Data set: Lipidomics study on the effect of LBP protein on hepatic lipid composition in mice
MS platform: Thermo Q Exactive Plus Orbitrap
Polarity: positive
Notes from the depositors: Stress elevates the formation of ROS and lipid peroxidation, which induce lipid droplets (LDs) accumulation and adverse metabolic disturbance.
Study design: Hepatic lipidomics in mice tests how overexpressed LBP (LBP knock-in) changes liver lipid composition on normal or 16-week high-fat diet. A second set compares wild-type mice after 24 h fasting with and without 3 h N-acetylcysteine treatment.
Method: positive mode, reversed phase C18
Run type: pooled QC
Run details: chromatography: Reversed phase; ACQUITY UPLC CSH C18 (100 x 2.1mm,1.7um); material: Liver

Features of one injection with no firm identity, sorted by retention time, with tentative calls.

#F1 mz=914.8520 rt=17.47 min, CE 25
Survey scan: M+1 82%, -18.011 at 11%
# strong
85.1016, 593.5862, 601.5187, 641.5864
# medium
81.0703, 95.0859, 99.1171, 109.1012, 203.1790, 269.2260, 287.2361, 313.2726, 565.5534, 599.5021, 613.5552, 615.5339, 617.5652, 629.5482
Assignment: Best ion formula, uncertain: C59H112NO5+.
Peak formulas, by exact mass: 81.0703 C6H9+ | 85.1016 C6H13+ | 95.0859 C7H11+ | 99.1171 C7H15+ | 109.1012 C8H13+ | 203.1790 C15H23+ | 269.2260 C20H29+ | 593.5862 C39H77O3+ | 601.5187 C39H69O4+ | 613.5552 C41H73O3+ | 615.5339 C40H71O4+ | 641.5864 C43H77O3+

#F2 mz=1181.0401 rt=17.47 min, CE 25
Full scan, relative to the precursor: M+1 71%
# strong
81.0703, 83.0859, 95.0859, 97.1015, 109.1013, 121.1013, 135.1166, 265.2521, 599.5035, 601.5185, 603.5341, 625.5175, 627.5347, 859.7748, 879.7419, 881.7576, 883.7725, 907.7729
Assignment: Ion C75H138NO8+, likely [M+NH4]+ of C75H134O8; structure open.
Peak formulas, by exact mass: 81.0703 C6H9+ | 83.0859 C6H11+ | 95.0859 C7H11+ | 97.1015 C7H13+ | 109.1013 C8H13+ | 121.1013 C9H13+ | 135.1166 C10H15+ | 265.2521 C18H33O+ | 859.7748 C55H103O6+ | 879.7419 C57H99O6+ | 881.7576 C57H101O6+ | 883.7725 C57H103O6+ | 907.7729 C59H103O6+
Possible structures for C75H134O8 [M+NH4]+ (probability): 0.14 CCCCCC=CCC=CCCCCCCCC(=O)OC(CCCCCCCCCCC)CCCCCC(=O)OCC(COC(=O)CCCCCCCC=CCCCCCCCC)OC(=O)CCCCCCCC=CCC=CCCCCC (in silico) | 0.86 none of these

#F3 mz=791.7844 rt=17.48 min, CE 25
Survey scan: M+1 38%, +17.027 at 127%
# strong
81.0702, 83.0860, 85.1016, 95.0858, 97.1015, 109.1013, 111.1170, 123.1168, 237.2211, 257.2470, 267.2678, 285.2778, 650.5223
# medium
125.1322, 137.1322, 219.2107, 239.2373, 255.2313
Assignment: By mass alone: 137.1322 C10H17+, 125.1322 C9H17+, 123.1168 C9H15+, 111.1170 C8H15+, 109.1013 C8H13+, 97.1015 C7H13+, 95.0858 C7H11+, 85.1016 C6H13+, 83.0860 C6H11+, 81.0702 C6H9+.

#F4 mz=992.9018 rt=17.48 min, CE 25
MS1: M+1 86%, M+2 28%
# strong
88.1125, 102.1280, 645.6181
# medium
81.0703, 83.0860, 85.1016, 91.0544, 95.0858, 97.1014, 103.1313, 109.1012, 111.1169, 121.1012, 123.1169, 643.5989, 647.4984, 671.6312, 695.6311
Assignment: By mass alone: 123.1169 C9H15+, 121.1012 C9H13+, 111.1169 C8H15+, 109.1012 C8H13+, 102.1280 C6H16N+, 97.1014 C7H13+, 95.0858 C7H11+, 91.0544 C7H7+, 88.1125 C5H14N+, 85.1016 C6H13+, 83.0860 C6H11+, 81.0703 C6H9+.

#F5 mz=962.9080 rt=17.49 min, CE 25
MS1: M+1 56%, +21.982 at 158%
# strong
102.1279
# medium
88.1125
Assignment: Best ion formula, uncertain: C61H120NO6+.

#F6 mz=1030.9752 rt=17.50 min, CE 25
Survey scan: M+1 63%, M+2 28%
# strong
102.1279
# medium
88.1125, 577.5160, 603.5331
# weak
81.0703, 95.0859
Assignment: Best ion formula, uncertain: C66H128NO6+.
Peak formulas, by exact mass: 81.0703 C6H9+ | 95.0859 C7H11+ | 603.5331 C39H71O4+

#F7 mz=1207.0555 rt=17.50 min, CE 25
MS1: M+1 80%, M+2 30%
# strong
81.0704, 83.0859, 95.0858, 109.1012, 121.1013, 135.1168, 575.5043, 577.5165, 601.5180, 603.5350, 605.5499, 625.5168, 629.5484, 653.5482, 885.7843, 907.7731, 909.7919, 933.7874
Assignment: By mass alone: 135.1168 C10H15+, 121.1013 C9H13+, 109.1012 C8H13+, 95.0858 C7H11+, 83.0859 C6H11+, 81.0704 C6H9+.

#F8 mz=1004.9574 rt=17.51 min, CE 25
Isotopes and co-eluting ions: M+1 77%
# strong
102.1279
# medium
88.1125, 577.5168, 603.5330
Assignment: Best ion formula, uncertain: C64H126NO6+. A better scan would help confirm this.

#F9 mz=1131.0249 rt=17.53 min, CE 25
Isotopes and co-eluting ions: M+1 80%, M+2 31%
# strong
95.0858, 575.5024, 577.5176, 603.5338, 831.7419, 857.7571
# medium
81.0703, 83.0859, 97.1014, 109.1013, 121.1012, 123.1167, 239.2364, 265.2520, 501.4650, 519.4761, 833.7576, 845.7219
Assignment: Best ion formula, uncertain: C71H136NO8+.
Peak formulas, by exact mass: 81.0703 C6H9+ | 83.0859 C6H11+ | 95.0858 C7H11+ | 97.1014 C7H13+ | 109.1013 C8H13+ | 121.1012 C9H13+ | 123.1167 C9H15+ | 239.2364 C16H31O+ | 265.2520 C18H33O+ | 519.4761 C34H63O3+ | 831.7419 C53H99O6+ | 833.7576 C53H101O6+ | 845.7219 C53H97O7+ | 857.7571 C55H101O6+

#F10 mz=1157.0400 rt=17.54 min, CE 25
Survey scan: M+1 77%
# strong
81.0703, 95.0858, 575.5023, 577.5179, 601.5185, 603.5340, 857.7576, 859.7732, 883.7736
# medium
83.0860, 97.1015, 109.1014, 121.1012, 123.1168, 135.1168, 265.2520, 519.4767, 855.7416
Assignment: Ion C73H138NO8+, likely [M+NH4]+ of C73H134O8; structure open. Class: Glycerolipids.
Peak formulas, by exact mass: 81.0703 C6H9+ | 83.0860 C6H11+ | 95.0858 C7H11+ | 97.1015 C7H13+ | 109.1014 C8H13+ | 121.1012 C9H13+ | 123.1168 C9H15+ | 135.1168 C10H15+ | 265.2520 C18H33O+ | 519.4767 C34H63O3+ | 855.7416 C55H99O6+ | 857.7576 C55H101O6+ | 859.7732 C55H103O6+ | 883.7736 C57H103O6+

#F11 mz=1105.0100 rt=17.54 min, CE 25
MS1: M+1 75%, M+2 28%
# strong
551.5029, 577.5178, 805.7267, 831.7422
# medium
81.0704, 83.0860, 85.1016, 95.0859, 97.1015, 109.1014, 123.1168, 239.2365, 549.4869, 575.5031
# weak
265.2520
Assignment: The ion is C69H134NO8+.
Peak formulas, by exact mass: 81.0704 C6H9+ | 83.0860 C6H11+ | 85.1016 C6H13+ | 95.0859 C7H11+ | 97.1015 C7H13+ | 109.1014 C8H13+ | 123.1168 C9H15+ | 239.2365 C16H31O+ | 265.2520 C18H33O+ | 805.7267 C51H97O6+ | 831.7422 C53H99O6+

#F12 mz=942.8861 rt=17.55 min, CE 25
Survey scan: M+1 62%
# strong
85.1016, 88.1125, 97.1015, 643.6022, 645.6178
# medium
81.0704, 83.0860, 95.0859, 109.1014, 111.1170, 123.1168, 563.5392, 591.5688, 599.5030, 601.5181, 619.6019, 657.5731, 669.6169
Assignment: By mass alone: 123.1168 C9H15+, 111.1170 C8H15+, 109.1014 C8H13+, 97.1015 C7H13+, 95.0859 C7H11+, 88.1125 C5H14N+, 85.1016 C6H13+, 83.0860 C6H11+, 81.0704 C6H9+.

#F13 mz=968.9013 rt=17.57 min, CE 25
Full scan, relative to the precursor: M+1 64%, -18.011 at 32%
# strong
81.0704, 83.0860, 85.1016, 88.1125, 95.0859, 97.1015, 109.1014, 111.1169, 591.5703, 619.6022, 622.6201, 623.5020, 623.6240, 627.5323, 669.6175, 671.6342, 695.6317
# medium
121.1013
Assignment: Best ion formula, uncertain: C63H118NO5+. A better scan would help confirm this.
Peak formulas, by exact mass: 81.0704 C6H9+ | 83.0860 C6H11+ | 85.1016 C6H13+ | 95.0859 C7H11+ | 97.1015 C7H13+ | 109.1014 C8H13+ | 111.1169 C8H15+ | 121.1013 C9H13+ | 591.5703 C39H75O3+ | 619.6022 C41H79O3+ | 669.6175 C45H81O3+ | 671.6342 C45H83O3+

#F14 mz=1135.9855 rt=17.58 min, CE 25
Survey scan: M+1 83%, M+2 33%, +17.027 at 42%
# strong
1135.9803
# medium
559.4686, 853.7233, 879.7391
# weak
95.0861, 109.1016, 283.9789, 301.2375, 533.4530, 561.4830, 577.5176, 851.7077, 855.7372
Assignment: Ion C71H132NaO8+, likely [M+Na]+ of C71H132O8; structure open. This ion alone may not settle the call.
Peak formulas, by exact mass: 95.0861 C7H11+ | 109.1016 C8H13+ | 301.2375 C17H33O4+ | 851.7077 C53H96NaO6+ | 853.7233 C53H98NaO6+ | 879.7391 C55H100NaO6+ | 1135.9803 precursor

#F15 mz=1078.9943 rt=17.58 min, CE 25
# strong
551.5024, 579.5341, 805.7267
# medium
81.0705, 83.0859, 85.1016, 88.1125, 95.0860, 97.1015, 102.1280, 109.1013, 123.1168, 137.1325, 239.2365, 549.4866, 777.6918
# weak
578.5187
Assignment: [M+NH4]+ of C67H128O8; probably CCCCCCCCCCCCCCCC(=O)OCC(COC(=O)CCCC(CCCCCCCCCCC)OC(=O)CCCCCCCCCCCCCCC)OC(=O)CCCCCCCCCCCCCCC or a near isomer.
Peak formulas, by exact mass: 81.0705 C6H9+ | 83.0859 C6H11+ | 85.1016 C6H13+ | 95.0860 C7H11+ | 97.1015 C7H13+ | 109.1013 C8H13+ | 123.1168 C9H15+ | 137.1325 C10H17+ | 239.2365 C16H31O+ | 805.7267 C51H97O6+

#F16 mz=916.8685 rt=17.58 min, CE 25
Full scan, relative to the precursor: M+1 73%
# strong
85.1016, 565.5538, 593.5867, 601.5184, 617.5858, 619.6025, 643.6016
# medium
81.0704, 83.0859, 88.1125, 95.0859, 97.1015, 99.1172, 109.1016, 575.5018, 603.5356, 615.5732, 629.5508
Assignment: Best ion formula, uncertain: C59H114NO5+. A better scan would help confirm this.
Peak formulas, by exact mass: 81.0704 C6H9+ | 83.0859 C6H11+ | 85.1016 C6H13+ | 95.0859 C7H11+ | 97.1015 C7H13+ | 99.1172 C7H15+ | 109.1016 C8H13+ | 575.5018 C37H67O4+ | 593.5867 C39H77O3+ | 603.5356 C39H71O4+ | 615.5732 C41H75O3+ | 617.5858 C41H77O3+ | 619.6025 C41H79O3+ | 643.6016 C43H79O3+

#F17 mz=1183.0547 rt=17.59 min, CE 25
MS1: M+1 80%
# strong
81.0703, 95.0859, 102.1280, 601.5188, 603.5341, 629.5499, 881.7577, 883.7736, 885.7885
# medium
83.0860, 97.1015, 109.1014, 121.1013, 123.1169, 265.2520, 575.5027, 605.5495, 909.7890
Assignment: By mass alone: 123.1169 C9H15+, 121.1013 C9H13+, 109.1014 C8H13+, 102.1280 C6H16N+, 97.1015 C7H13+, 95.0859 C7H11+, 83.0860 C6H11+, 81.0703 C6H9+.

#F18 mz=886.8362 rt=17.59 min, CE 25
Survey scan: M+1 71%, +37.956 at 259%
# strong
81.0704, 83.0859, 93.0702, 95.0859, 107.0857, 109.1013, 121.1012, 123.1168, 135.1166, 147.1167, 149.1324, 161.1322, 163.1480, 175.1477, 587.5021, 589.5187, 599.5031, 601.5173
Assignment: Best ion formula, uncertain: C61H108NO2+.
Peak formulas, by exact mass: 81.0704 C6H9+ | 83.0859 C6H11+ | 93.0702 C7H9+ | 95.0859 C7H11+ | 107.0857 C8H11+ | 109.1013 C8H13+ | 121.1012 C9H13+ | 123.1168 C9H15+ | 135.1166 C10H15+ | 147.1167 C11H15+ | 149.1324 C11H17+ | 161.1322 C12H17+ | 163.1480 C12H19+ | 175.1477 C13H19+

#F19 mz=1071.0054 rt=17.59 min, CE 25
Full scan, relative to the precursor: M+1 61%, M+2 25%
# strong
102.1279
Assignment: Best ion formula, uncertain: C69H132NO6+. A better scan would help confirm this.

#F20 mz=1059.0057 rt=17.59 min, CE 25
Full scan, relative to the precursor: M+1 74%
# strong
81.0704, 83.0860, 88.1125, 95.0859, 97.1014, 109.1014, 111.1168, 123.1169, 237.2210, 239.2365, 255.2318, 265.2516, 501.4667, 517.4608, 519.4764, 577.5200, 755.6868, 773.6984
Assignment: By mass alone: 123.1169 C9H15+, 111.1168 C8H15+, 109.1014 C8H13+, 97.1014 C7H13+, 95.0859 C7H11+, 88.1125 C5H14N+, 83.0860 C6H11+, 81.0704 C6H9+.

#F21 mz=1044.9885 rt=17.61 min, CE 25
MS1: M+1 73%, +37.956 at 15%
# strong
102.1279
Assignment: Best ion formula, uncertain: C67H130NO6+.

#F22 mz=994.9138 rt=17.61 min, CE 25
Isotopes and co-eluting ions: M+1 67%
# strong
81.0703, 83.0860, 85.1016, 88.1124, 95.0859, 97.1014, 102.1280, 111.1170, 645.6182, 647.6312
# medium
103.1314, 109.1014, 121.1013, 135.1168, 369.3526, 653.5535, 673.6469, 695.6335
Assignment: Best ion formula, uncertain: C65H120NO5+. This ion alone may not settle the call.
Peak formulas, by exact mass: 81.0703 C6H9+ | 83.0860 C6H11+ | 85.1016 C6H13+ | 88.1124 C5H14N+ | 95.0859 C7H11+ | 97.1014 C7H13+ | 102.1280 C6H16N+ | 109.1014 C8H13+ | 111.1170 C8H15+ | 121.1013 C9H13+ | 135.1168 C10H15+ | 369.3526 C27H45+ | 645.6182 C43H81O3+ | 653.5535 C43H73O4+ | 695.6335 C47H83O3+

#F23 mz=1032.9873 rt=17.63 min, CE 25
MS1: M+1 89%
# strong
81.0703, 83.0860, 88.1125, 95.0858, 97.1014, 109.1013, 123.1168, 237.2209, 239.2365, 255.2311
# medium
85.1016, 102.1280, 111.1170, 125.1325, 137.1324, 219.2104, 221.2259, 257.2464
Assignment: Best ion formula, uncertain: C66H130NO6+. A better scan would help confirm this.
Peak formulas, by exact mass: 81.0703 C6H9+ | 83.0860 C6H11+ | 85.1016 C6H13+ | 95.0858 C7H11+ | 97.1014 C7H13+ | 109.1013 C8H13+ | 111.1170 C8H15+ | 123.1168 C9H15+ | 125.1325 C9H17+ | 137.1324 C10H17+ | 219.2104 C16H27+ | 221.2259 C16H29+ | 237.2209 C16H29O+ | 239.2365 C16H31O+

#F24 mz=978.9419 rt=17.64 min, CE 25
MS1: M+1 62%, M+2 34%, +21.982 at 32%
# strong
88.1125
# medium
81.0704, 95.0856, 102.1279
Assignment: The ion is C62H124NO6+. A better scan would help confirm this.
Peak formulas, by exact mass: 81.0704 C6H9+ | 95.0856 C7H11+

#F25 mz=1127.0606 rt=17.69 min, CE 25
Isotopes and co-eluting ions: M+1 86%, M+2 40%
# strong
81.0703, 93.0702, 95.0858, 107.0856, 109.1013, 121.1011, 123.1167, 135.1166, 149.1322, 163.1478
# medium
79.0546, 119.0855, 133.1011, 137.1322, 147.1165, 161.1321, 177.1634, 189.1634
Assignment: Best ion formula, uncertain: C80H136NO+.
Peak formulas, by exact mass: 79.0546 C6H7+ | 81.0703 C6H9+ | 93.0702 C7H9+ | 95.0858 C7H11+ | 107.0856 C8H11+ | 109.1013 C8H13+ | 119.0855 C9H11+ | 121.1011 C9H13+ | 123.1167 C9H15+ | 133.1011 C10H13+ | 135.1166 C10H15+ | 137.1322 C10H17+ | 147.1165 C11H15+ | 149.1322 C11H17+ | 161.1321 C12H17+ | 163.1478 C12H19+ | 177.1634 C13H21+ | 189.1634 C14H21+
Possible structures for C80H132O [M+NH4]+ (probability): 0.29 Dolichol-16, CC(C)=CCCC(C)=CCCC(C)=CCCC(C)=CCCC(C)=CCCC(C)=CCCC(C)=CCCC(C)=CCCC(C)=CCCC(C)=CCCC(C)=CCCC(C)=CCCC(C)=CCCC(C)=CCCC(C)=CCCC(C)CCO | 0.71 none of these
